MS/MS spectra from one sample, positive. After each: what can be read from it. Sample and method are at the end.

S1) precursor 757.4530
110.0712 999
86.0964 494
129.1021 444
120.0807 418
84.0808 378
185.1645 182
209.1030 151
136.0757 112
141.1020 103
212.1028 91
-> Small ions: 141.1020 C7H13N2O+, 136.0757 C8H10NO+, 129.1021 C6H13N2O+, 120.0807 C8H10N+, 110.0712 C5H8N3+, 86.0964 C5H12N+, 84.0808 C5H10N+. Often a marker: 120.0807 (phenylalanine immonium), 110.0712 (histidine immonium), 86.0964 (leucine or isoleucine immonium); isomers are possible. The spectrum may be mixed. Retention 10.1 min. Energy setting: 35.

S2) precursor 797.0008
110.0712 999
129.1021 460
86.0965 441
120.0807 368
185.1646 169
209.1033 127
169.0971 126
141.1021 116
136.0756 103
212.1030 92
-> Small ions: 169.0971 C8H13N2O2+, 141.1021 C7H13N2O+, 136.0756 C8H10NO+, 129.1021 C6H13N2O+, 120.0807 C8H10N+, 110.0712 C5H8N3+, 86.0965 C5H12N+. Often a marker: 120.0807 (phenylalanine immonium), 110.0712 (histidine immonium), 86.0965 (leucine or isoleucine immonium); isomers are possible. Retention 10.1 min. Energy setting: 35.

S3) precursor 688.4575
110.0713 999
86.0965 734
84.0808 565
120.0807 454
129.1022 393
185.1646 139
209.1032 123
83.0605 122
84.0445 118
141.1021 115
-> Formula candidates: C35H66N3O8S+ 0.12. Small ions: 141.1021 C7H13N2O+, 129.1022 C6H13N2O+, 120.0807 C8H10N+, 110.0713 C5H8N3+, 86.0965 C5H12N+, 84.0808 C5H10N+, 84.0445 C4H6NO+, 83.0605 C4H7N2+. Often a marker: 120.0807 (phenylalanine immonium), 110.0713 (histidine immonium), 86.0965 (leucine or isoleucine immonium); isomers are possible. Retention 10.1 min. Energy setting: 35.

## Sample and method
Acquired on: Thermo Orbitrap ID-X tribrid
Run type: pooled QC
Run details: chromatography: Reversed phase; Thermo Accucore C18 (100 2.1mm, 2.6um); material: Blood (plasma)
Data set: Metabolomics of COVID patients
